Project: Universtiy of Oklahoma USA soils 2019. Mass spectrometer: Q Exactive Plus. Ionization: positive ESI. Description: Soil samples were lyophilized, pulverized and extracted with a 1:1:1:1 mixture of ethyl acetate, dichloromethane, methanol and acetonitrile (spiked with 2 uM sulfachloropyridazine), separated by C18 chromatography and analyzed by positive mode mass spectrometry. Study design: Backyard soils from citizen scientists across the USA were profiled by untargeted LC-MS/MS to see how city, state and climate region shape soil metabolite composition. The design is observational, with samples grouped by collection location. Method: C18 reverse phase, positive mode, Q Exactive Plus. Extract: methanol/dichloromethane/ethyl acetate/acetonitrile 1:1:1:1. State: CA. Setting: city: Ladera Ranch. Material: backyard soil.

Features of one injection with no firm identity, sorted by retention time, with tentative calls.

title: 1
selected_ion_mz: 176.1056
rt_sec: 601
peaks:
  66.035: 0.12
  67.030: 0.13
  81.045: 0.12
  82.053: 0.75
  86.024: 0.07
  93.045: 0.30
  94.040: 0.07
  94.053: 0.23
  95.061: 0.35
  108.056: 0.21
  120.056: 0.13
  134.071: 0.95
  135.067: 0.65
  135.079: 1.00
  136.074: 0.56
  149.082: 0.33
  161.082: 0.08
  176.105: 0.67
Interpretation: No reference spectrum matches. No confident formula. By mass alone: 161.082 C8H9N4+, 135.067 C6H7N4+, 134.071 C7H8N3+, 120.056 C6H6N3+, 108.056 C5H6N3+, 66.035 C4H4N+.

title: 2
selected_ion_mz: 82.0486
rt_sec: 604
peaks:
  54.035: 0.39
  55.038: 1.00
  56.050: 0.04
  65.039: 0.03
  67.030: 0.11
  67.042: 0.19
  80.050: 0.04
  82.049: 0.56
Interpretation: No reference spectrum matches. No confident formula. Precursor loses HCN to 55.038.

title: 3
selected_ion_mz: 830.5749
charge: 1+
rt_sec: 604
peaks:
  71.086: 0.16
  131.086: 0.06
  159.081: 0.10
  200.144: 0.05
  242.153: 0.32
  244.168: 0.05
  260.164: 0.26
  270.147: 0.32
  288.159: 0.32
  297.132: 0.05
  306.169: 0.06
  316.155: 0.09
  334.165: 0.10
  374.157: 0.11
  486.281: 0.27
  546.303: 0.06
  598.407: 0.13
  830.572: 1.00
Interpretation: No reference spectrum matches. No confident formula. By mass alone: 131.086 C10H11+, 71.086 C5H11+.

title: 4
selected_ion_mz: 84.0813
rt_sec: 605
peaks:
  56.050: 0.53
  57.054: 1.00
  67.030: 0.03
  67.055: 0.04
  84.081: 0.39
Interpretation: Ion C5H10N+, likely [M+H]+ of C5H9N; structure open.

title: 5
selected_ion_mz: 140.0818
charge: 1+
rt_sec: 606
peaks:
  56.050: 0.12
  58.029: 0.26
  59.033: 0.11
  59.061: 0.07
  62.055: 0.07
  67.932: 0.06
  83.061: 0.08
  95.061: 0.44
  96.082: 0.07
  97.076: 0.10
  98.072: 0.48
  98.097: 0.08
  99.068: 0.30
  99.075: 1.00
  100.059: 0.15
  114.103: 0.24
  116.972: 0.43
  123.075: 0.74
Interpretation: The ion is C6H10N3O+. A better scan would help confirm this. Much of the strong signal is not assigned to this ion.

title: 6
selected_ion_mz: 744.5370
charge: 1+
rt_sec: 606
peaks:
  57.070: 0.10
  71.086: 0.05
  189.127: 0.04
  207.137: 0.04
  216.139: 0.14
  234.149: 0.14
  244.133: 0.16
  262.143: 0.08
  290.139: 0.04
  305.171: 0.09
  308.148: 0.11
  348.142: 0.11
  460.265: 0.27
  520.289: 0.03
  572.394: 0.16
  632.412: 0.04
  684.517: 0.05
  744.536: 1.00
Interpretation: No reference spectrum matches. No confident formula. Precursor loses C2H4O2 to 684.517. By mass alone: 71.086 C5H11+, 57.070 C4H9+.

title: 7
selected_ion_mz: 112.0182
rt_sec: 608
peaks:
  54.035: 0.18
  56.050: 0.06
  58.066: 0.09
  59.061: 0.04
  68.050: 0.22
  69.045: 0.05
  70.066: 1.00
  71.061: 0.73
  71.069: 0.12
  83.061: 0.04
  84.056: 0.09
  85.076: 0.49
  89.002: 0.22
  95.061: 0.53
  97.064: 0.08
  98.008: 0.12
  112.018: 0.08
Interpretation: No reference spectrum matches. No confident formula.

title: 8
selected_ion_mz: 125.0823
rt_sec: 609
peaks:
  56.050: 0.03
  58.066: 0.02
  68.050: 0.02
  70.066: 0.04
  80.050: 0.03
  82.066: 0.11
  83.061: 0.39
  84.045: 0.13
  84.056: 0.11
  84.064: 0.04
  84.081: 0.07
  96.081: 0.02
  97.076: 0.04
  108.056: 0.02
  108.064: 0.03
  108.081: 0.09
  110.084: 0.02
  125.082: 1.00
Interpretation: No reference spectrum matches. No confident formula. By mass alone: 108.081 C7H10N+, 97.076 C5H9N2+, 84.081 C5H10N+, 84.045 C4H6NO+, 83.061 C4H7N2+, 82.066 C5H8N+, 80.050 C5H6N+, 70.066 C4H8N+, 56.050 C3H6N+. Commonly read as 84.081 (lysine or pipecolate immonium), 84.045 (glutamate or glutamine fragment), though other structures fit.
